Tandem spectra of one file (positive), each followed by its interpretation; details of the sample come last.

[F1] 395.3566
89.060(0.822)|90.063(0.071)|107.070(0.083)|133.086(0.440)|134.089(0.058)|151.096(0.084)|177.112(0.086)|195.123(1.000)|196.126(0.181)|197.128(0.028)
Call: Likely formula C21H44O5 ([M+NH4]+, ion C21H48NO5+). The selected precursor is its M+1 isotope peak. Retention 417 s.

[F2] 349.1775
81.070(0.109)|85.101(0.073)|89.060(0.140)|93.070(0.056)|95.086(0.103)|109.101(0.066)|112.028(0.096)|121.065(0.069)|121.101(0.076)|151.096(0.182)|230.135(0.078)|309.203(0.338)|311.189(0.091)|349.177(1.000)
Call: By mass alone: 109.101 C8H13+, 95.086 C7H11+, 93.070 C7H9+, 89.060 C4H9O2+, 85.101 C6H13+, 81.070 C6H9+. No confident formula. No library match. Retention 405 s.

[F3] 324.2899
81.070(0.553) = C6H9+|83.086(0.528) = C6H11+|85.101(0.578) = C6H13+|93.070(0.290) = C7H9+|95.086(0.668) = C7H11+|97.101(0.489) = C7H13+|109.101(0.393) = C8H13+|121.065(0.401) = C8H9O+|121.101(0.382)|135.117(0.452)|149.133(0.362) = C11H17+|183.102(1.000)|247.242(0.551) = C18H31+|265.252(0.537) = C18H33O+
Call: The ion is C20H38NO2+. Retention 391 s.

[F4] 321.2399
81.070(0.129) = C6H9+|85.101(0.221) = C6H13+|93.070(0.096) = C7H9+|95.086(0.141) = C7H11+|113.096(0.241) = C7H13O+|121.101(0.076)|135.117(0.091)|159.117(0.141) = C12H15+|165.128(0.071) = C11H17O+|175.148(0.076) = C13H19+|177.127(0.077)|287.236(0.074)|305.247(0.170)|321.240(1.000) = precursor
Call: Tentative composition C18H34NaO3+. A better scan would help confirm this. Retention 398 s.

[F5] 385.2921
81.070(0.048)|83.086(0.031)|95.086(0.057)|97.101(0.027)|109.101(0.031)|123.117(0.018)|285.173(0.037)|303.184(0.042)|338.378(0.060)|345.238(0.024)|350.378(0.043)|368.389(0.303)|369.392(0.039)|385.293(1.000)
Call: Tentative composition C20H42NaO5+. This ion alone may not settle the call. Retention 394 s.

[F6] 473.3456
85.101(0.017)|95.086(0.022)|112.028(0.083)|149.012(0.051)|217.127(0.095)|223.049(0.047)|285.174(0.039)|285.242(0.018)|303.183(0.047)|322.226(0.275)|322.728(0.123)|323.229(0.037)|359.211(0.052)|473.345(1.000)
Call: Tentative composition C24H50NaO7+. This ion alone may not settle the call. Retention 392 s.

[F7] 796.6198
83.086(0.113) = C6H11+|85.101(0.358) = C6H13+|86.097(0.778) = C5H12N+|97.101(0.105) = C7H13+|146.982(1.000) = C2H5NaO4P+|184.073(0.148)|591.571(0.223)|592.575(0.114)|613.553(0.139)|614.555(0.079)|737.545(0.925) = C41H79NaO7P+|738.549(0.564)|739.555(0.092)|796.619(0.597) = precursor
Call: Likely formula C44H88NO7P ([M+Na]+, ion C44H88NNaO7P+). Class: Glycerophospholipids. Retention 418 s.

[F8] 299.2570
81.070(0.673) = C6H9+|83.086(0.438) = C6H11+|85.101(0.384) = C6H13+|88.076(0.309)|95.085(1.000) = C7H11+|97.101(0.402) = C7H13+|109.101(0.612) = C8H13+|111.117(0.186) = C8H15+|123.117(0.341)|245.226(0.202) = C18H29+|272.294(0.391)|282.278(0.229)|283.267(0.204)|299.257(0.802) = precursor
Call: Tentative composition C18H35O3+. Retention 414 s.

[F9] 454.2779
81.019(1.000) = CH5O4+|89.060(0.142) = C4H9O2+|94.026(0.578) = C3H5NNaO+|108.043(0.138)|119.085(0.186) = C9H11+|150.089(0.154) = C7H13NNaO+|164.105(0.168) = C8H15NNaO+|178.120(0.209) = C9H17NNaO+|192.136(0.151) = C10H19NNaO+|220.168(0.168) = C12H23NNaO+|236.162(0.122) = C12H23NNaO2+|250.178(0.291) = C13H25NNaO2+|266.172(0.618) = C13H25NNaO3+|292.188(0.142) = C15H27NNaO3+
Call: Tentative composition C22H41NNaO7+. Retention 416 s.

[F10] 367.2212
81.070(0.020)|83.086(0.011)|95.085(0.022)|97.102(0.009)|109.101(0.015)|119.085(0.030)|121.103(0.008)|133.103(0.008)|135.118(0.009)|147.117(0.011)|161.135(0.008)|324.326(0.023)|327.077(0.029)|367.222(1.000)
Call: By mass alone: 147.117 C11H15+, 119.085 C9H11+, 109.101 C8H13+, 95.085 C7H11+, 83.086 C6H11+, 81.070 C6H9+. No confident formula. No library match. Retention 396 s.

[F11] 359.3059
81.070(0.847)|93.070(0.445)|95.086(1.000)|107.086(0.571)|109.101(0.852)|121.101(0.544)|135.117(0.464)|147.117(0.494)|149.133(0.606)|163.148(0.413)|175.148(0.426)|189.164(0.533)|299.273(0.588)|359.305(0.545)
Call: Tentative formulas, best first: C23H39N2O+ (96% of fragment height). The first would be C23H38N2O as [M+H]+. Assuming C23H39N2O+: main product ions: 299.273 C22H35+, 189.164 C14H21+, 175.148 C13H19+, 163.148 C12H19+, 149.133 C11H17+, 147.117 C11H15+, 109.101 C8H13+, 107.086 C8H11+, 95.086 C7H11+, 93.070 C7H9+, 81.070 C6H9+. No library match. Retention 409 s.

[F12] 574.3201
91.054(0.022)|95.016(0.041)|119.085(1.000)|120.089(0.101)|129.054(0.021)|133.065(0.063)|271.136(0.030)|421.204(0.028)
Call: By mass alone: 119.085 C9H11+. Tentative formulas, best first: C32H48NO6S+ (89% of fragment height). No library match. Retention 410 s.

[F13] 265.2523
81.070(0.398) = C6H9+|83.086(0.367) = C6H11+|95.086(0.523) = C7H11+|97.101(0.319) = C7H13+|107.086(0.147) = C8H11+|109.101(0.380) = C8H13+|121.101(0.256)|123.117(0.185)|131.086(0.203)|135.117(0.274)|149.133(0.202) = C11H17+|159.081(1.000)|247.242(0.262) = C18H31+|265.252(0.568) = precursor
Call: The ion is C18H33O+. Class: Fatty Acyls. Retention 393 s.

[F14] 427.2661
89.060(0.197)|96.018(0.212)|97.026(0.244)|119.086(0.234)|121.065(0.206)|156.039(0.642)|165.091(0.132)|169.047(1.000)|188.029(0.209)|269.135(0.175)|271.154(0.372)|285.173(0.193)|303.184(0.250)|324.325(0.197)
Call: By mass alone: 119.086 C9H11+, 89.060 C4H9O2+. Tentative formulas, best first: C21H40NaO7+ (78% of fragment height). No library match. Retention 397 s.

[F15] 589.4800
85.102(0.035) = C6H13+|89.060(0.126)|95.086(0.013) = C7H11+|121.066(0.012) = C8H9O+|133.086(0.098)|177.114(0.031)|247.209(0.011)|291.234(0.026)|313.277(0.015)|426.328(0.028)|426.826(0.013)|447.352(0.014)|493.419(0.037)|589.479(1.000) = precursor
Call: Tentative composition C35H66NaO5+. Retention 402 s.

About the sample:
Listed for the study as a whole: Homo sapiens, Propionibacterium acnes
Mass spectrometer: Q Exactive
Preparation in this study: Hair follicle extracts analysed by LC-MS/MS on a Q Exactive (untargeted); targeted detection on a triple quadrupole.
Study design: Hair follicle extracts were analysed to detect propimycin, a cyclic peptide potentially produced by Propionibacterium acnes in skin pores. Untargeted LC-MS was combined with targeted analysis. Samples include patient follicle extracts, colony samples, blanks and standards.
Study: hair follicles propimycin detection
